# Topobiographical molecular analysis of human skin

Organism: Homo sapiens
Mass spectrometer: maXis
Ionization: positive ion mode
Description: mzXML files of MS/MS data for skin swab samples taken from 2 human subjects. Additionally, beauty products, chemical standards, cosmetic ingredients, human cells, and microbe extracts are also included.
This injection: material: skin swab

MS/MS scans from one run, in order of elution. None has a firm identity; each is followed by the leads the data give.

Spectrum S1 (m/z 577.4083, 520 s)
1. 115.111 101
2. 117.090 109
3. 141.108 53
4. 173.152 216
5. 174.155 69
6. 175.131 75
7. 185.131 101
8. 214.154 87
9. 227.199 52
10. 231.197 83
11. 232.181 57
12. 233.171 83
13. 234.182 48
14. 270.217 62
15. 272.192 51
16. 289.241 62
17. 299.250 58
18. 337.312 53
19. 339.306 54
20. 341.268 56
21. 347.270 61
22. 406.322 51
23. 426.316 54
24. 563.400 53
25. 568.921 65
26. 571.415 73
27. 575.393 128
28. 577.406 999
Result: Likely formula C32H58O7 ([M+Na]+, ion C32H58NaO7+). This ion alone may not settle the call. Estimated probability 0.89.
Annotated peaks: 115.111 C7H15O+; 117.090 C6H13O2+; 173.152 C10H21O2+; 175.131 C9H19O3+; 227.199 C14H27O2+; 231.197 C13H27O3+; 233.171 C12H25O4+; 337.312 C22H41O2+; 577.406 precursor

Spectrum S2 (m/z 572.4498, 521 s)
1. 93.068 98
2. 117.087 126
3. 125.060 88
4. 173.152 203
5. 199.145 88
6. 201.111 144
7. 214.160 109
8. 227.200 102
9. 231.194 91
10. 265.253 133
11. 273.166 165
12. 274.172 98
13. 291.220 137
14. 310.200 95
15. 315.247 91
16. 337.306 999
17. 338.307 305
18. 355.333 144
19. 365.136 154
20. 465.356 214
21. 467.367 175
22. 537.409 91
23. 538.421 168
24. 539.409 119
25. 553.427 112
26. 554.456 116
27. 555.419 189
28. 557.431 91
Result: Likely formula C32H58O7 ([M+NH4]+, ion C32H62NO7+). A better scan would help confirm this. Estimated probability 0.88.
Annotated peaks: 93.068 C7H9+; 125.060 C7H9O2+; 173.152 C10H21O2+; 199.145 C15H19+; 201.111 C10H17O4+; 214.160 C15H20N+; 227.200 C14H27O2+; 231.194 C13H27O3+; 265.253 C18H33O+; 273.166 C14H25O5+; 310.200 C17H28NO4+; 315.247 C18H35O4+; 337.306 C22H41O2+; 467.367 C28H51O5+; 537.409 C32H57O6+ (loss of H2O + NH3); 555.419 C32H59O7+ (loss of NH3)

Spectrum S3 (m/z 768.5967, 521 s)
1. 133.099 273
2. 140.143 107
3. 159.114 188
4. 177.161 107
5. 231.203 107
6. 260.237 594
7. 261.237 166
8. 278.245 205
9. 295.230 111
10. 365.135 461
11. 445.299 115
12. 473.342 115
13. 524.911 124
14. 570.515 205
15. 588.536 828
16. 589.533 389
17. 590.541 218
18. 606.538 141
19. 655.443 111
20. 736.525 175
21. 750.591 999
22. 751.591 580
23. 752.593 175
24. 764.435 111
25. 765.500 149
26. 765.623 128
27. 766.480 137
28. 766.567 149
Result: Likely the lipid HexCer 38:3;O3 (C44H81NO9, [M+H]+). Estimated probability 0.74.
Annotated peaks: 133.099 C10H13+; 140.143 C9H18N+; 177.161 C13H21+; 260.237 C18H30N+; 278.245 C18H32NO+; 473.342 C26H49O7+; 588.536 C38H70NO3+; 606.538 C38H72NO4+; 750.591 C44H80NO8+ (loss of H2O)

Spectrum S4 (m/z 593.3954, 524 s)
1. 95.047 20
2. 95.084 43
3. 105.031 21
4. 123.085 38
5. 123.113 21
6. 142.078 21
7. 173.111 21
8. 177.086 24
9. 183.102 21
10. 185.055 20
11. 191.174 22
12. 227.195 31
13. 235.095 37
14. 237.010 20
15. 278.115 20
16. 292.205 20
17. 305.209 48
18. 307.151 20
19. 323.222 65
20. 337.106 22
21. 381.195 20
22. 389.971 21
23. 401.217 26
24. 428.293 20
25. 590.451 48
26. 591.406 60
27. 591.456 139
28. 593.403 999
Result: Ion formula probably C32H58NaO8+. This ion alone may not settle the call. Estimated probability 0.64.
Annotated peaks: 177.086 C9H14NaO2+; 183.102 C10H15O3+; 323.222 C19H31O4+; 401.217 C20H33O8+; 593.403 precursor

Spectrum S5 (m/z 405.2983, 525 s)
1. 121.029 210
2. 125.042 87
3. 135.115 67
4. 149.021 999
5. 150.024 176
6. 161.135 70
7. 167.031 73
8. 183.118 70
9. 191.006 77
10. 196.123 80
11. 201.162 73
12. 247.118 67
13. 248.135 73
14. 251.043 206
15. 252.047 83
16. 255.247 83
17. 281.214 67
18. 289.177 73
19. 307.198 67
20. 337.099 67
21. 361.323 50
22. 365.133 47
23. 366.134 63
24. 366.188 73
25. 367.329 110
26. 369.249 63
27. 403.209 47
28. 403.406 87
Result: Tentatively 2-O-(6-methylheptyl) 1-O-nonyl benzene-1,2-dicarboxylate, CCCCCCCCCOC(=O)c1ccccc1C(=O)OCCCCCC(C)C or a related isomer (C25H40O4, [M+H]+). Likely class: Benzene and substituted derivatives. A better scan would help confirm this. Estimated probability 0.51.
Annotated peaks: 121.029 C7H5O2+; 135.115 C10H15+; 149.021 C8H5O3+; 201.162 C15H21+; 289.177 C18H25O3+

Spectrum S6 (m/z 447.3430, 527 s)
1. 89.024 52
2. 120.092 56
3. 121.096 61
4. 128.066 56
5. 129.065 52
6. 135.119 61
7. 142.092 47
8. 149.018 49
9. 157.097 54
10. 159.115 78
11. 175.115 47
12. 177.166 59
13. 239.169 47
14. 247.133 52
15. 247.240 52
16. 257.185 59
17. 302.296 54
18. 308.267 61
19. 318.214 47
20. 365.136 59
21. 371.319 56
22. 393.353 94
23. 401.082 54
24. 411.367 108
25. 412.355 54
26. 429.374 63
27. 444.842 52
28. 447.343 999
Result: Composition C26H48NaO4+; not identified further. This ion alone may not settle the call.

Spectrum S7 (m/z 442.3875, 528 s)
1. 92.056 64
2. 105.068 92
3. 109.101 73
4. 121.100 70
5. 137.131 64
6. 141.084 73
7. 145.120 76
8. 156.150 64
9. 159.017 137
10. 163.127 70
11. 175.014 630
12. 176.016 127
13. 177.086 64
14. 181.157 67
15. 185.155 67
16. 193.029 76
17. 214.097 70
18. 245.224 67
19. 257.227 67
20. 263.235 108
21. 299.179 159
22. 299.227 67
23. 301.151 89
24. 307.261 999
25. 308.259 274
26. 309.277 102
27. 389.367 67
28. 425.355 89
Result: Likely formula C26H48O4 ([M+NH4]+, ion C26H52NO4+). Some main peaks are unassigned, so the spectrum may be mixed.

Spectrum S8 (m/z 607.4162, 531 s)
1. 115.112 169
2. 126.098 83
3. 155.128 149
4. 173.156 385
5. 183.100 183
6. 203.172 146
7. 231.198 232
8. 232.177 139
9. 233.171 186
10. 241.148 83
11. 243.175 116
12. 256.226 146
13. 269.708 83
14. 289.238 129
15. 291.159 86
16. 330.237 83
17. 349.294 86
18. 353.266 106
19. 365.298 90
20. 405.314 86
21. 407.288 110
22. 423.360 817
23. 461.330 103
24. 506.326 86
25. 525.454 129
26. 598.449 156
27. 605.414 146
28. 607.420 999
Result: Likely formula C33H60O8 ([M+Na]+, ion C33H60NaO8+). This ion alone may not settle the call. Estimated probability 0.76.
Annotated peaks: 115.112 C7H15O+; 233.171 C12H25O4+; 243.175 C17H23O+; 289.238 C16H33O4+; 291.159 C17H23O4+; 349.294 C19H41O5+; 365.298 C21H42NaO3+; 405.314 C22H45O6+; 607.420 precursor
